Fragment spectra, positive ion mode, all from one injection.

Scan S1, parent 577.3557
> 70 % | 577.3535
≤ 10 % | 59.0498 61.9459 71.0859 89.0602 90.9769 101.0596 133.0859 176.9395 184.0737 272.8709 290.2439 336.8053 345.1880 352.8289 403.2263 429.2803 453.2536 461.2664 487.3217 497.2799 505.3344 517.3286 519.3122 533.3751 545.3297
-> By mass alone: 133.0859 C6H13O3+, 101.0596 C5H9O2+, 89.0602 C4H9O2+, 71.0859 C5H11+, 59.0498 C3H7O+. Possible markers: 89.0602 (polyethylene glycol unit). tR 42.1 min.

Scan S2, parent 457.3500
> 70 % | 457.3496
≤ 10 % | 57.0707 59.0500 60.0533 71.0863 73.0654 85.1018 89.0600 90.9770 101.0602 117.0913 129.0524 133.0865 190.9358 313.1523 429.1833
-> By mass alone: 133.0865 C6H13O3+, 117.0913 C6H13O2+, 101.0602 C5H9O2+, 89.0600 C4H9O2+, 85.1018 C6H13+, 73.0654 C4H9O+. Possible markers: 89.0600 (polyethylene glycol unit). tR 42.3 min.

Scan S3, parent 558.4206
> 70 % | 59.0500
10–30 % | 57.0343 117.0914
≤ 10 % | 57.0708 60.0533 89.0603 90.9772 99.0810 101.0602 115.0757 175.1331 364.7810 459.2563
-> [M+NH4]+ of C27H56O10; best candidate, uncertain: PPG (9), CC(O)COC(C)COC(C)COC(C)COC(C)COC(C)COC(C)COC(C)COC(C)CO. (p = 0.59). tR 42.4 min.
Assigned peaks: 175.1331 C9H19O3+; 117.0914 C6H13O2+; 89.0603 C4H9O2+; 59.0500 C3H7O+; 57.0343 C3H5O+
Candidates for C27H56O10 [M+NH4]+, with the chance of each: PPG (9), CC(O)COC(C)COC(C)COC(C)COC(C)COC(C)COC(C)COC(C)COC(C)CO (0.59); something else (0.41)

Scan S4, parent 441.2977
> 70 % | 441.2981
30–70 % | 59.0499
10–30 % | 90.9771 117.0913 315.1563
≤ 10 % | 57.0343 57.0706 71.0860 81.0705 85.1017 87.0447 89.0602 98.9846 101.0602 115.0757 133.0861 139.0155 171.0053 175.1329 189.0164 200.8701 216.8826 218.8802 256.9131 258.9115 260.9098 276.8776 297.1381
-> Tentatively Diisononyl phthalate, CC(C)CCCCCCOC(=O)c1ccccc1C(=O)OCCCCCCC(C)C or a related isomer (C26H42O4, [M+Na]+). (p = 0.56). tR 42.3 min.
Assigned peaks: 441.2981 C26H42NaO4+ (precursor); 175.1329 C9H19O3+; 117.0913 C6H13O2+; 115.0757 C6H11O2+; 101.0602 C5H9O2+; 87.0447 C4H7O2+; 81.0705 C6H9+; 71.0860 C5H11+; 59.0499 C3H7O+; 57.0343 C3H5O+
Candidates for C26H42O4 [M+Na]+, with the chance of each: Diisononyl phthalate, CC(C)CCCCCCOC(=O)c1ccccc1C(=O)OCCCCCCC(C)C (0.56); Dinonyl phthalate, CCCCCCCCCOC(=O)c1ccccc1C(=O)OCCCCCCCCC (0.08); Bis(3,5,5-trimethylhexyl) phthalate, CC(CCOC(=O)c1ccccc1C(=O)OCCC(C)CC(C)(C)C)CC(C)(C)C (0.07); something else (0.29)

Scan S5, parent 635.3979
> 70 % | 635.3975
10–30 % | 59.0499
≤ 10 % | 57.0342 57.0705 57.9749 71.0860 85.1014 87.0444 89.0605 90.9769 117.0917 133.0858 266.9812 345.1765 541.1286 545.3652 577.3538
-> By mass alone: 117.0917 C6H13O2+, 89.0605 C4H9O2+, 87.0444 C4H7O2+, 85.1014 C6H13+, 71.0860 C5H11+, 57.0705 C4H9+, 57.0342 C3H5O+. Possible markers: 89.0605 (polyethylene glycol unit). tR 42.4 min.

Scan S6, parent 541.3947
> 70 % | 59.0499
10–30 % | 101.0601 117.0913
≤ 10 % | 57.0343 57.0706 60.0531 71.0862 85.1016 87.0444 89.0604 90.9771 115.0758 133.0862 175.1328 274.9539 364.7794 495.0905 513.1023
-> [M+H]+ of C27H56O10; best candidate, uncertain: PPG (9), CC(O)COC(C)COC(C)COC(C)COC(C)COC(C)COC(C)COC(C)COC(C)CO. Class: Organooxygen compounds. (p = 0.63). tR 42.4 min.
Assigned peaks: 117.0913 C6H13O2+; 115.0758 C6H11O2+; 101.0601 C5H9O2+; 89.0604 C4H9O2+; 59.0499 C3H7O+; 57.0343 C3H5O+
Candidates for C27H56O10 [M+H]+, with the chance of each: PPG (9), CC(O)COC(C)COC(C)COC(C)COC(C)COC(C)COC(C)COC(C)COC(C)CO (0.63); something else (0.37)

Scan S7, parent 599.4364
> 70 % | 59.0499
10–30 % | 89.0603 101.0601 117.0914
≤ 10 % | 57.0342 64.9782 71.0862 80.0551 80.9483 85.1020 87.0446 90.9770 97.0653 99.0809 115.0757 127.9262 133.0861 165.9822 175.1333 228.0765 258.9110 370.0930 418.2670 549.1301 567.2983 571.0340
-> Tentatively CC(O)COC(C)COC(C)COC(C)COC(C)COCC(C)OCC(C)OCC(C)OCC(C)OCC(C)O or a related isomer (C30H62O11, [M+H]+). Class: Organooxygen compounds. (p = 0.52). tR 42.3 min.
Assigned peaks: 133.0861 C6H13O3+; 117.0914 C6H13O2+; 115.0757 C6H11O2+; 101.0601 C5H9O2+; 89.0603 C4H9O2+; 87.0446 C4H7O2+; 59.0499 C3H7O+; 57.0342 C3H5O+
Candidates for C30H62O11 [M+H]+, with the chance of each: PPG (10), CC(O)COC(C)COC(C)COC(C)COC(C)COC(C)COC(C)COC(C)COC(C)COC(C)CO (0.30); CC(O)COC(C)COC(C)COC(C)COC(C)COCC(C)OCC(C)OCC(C)OCC(C)OCC(C)O (0.13); something else (0.57)

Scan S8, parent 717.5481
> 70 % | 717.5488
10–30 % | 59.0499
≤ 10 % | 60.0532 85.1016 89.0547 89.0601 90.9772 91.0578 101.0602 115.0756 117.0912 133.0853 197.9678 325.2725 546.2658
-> C38H78NaO10+; most likely C38H78O10 as [M+Na]+. No structure assigned. Class: Organooxygen compounds. This ion alone may not settle the call. (p = 0.89). tR 42.3 min.
Assigned peaks: 717.5488 C38H78NaO10+ (precursor); 325.2725 C18H38NaO3+; 117.0912 C6H13O2+; 115.0756 C6H11O2+; 101.0602 C5H9O2+; 85.1016 C6H13+; 59.0499 C3H7O+

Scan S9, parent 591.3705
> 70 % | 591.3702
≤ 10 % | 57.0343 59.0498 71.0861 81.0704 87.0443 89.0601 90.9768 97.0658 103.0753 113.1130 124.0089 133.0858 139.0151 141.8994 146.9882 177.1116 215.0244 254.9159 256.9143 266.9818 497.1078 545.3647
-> By mass alone: 103.0753 C5H11O2+, 89.0601 C4H9O2+, 87.0443 C4H7O2+, 81.0704 C6H9+, 71.0861 C5H11+, 59.0498 C3H7O+. Possible markers: 89.0601 (polyethylene glycol unit). tR 42.1 min.

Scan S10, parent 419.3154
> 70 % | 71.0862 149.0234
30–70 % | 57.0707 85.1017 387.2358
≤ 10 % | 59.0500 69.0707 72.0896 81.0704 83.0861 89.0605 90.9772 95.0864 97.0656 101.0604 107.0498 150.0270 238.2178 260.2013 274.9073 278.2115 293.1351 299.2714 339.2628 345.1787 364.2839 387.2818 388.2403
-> Tentative formulas, best first: C26H43O4+ (45% of fragment height). The first would be C26H42O4 as [M+H]+. If C26H43O4+: assigned ions: 149.0234 C8H5O3+, 107.0498 C7H7O+, 101.0604 C5H9O2+, 85.1017 C6H13+, 71.0862 C5H11+, 59.0500 C3H7O+, 57.0707 C4H9+. tR 42.3 min.

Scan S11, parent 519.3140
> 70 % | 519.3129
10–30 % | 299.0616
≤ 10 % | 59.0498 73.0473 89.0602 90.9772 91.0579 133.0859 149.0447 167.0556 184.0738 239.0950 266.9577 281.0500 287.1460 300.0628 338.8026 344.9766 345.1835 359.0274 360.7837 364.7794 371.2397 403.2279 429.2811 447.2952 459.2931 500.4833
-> By mass alone: 149.0447 C5H9O5+, 133.0859 C6H13O3+, 89.0602 C4H9O2+, 59.0498 C3H7O+. Possible markers: 89.0602 (polyethylene glycol unit). tR 42.1 min.

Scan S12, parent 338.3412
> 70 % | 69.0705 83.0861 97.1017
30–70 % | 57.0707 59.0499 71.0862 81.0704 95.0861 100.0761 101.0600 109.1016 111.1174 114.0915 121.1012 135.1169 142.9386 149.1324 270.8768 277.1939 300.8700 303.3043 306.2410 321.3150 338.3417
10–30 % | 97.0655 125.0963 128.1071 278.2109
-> Tentatively the lipid FA 22:1 amide (C22H43NO, [M+H]+). (p = 0.56). tR 42.1 min.
Assigned peaks: 338.3417 C22H44NO+ (precursor); 149.1324 C11H17+; 135.1169 C10H15+; 128.1071 C7H14NO+; 125.0963 C8H13O+; 121.1012 C9H13+; 114.0915 C6H12NO+; 111.1174 C8H15+; 109.1016 C8H13+; 100.0761 C5H10NO+; 97.1017 C7H13+; 97.0655 C6H9O+; 95.0861 C7H11+; 83.0861 C6H11+; 81.0704 C6H9+; 71.0862 C5H11+; 69.0705 C5H9+; 59.0499 C3H7O+; 57.0707 C4H9+

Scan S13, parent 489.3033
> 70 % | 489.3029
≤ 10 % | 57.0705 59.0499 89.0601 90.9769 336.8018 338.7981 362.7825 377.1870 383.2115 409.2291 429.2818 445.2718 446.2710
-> Ion formula probably C23H46NaO9+. This ion alone may not settle the call. tR 42.0 min.

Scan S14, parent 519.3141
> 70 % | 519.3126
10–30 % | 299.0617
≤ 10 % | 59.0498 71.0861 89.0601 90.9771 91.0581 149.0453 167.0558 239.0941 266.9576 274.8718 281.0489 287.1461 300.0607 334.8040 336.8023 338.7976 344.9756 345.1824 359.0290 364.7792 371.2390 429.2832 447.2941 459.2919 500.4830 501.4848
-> Reads as siloxane background ion. (p = 0.95). tR 42.5 min.

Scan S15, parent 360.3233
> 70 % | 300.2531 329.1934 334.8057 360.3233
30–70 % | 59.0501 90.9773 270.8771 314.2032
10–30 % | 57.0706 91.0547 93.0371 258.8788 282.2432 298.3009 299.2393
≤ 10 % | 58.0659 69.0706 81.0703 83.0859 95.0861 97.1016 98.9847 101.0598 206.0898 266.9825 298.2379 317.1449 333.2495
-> Ion formula C22H43NNaO+; adduct and structure open. This ion alone may not settle the call. tR 42.2 min.

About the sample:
Sample origin: Bathymodiolus gladius
Mass spectrometer: Q Exactive
Study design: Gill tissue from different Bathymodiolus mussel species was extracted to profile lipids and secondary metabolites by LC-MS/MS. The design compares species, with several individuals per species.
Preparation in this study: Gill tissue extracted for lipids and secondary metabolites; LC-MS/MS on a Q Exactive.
Material: gill tissue
Study: Bathymodiolus comp
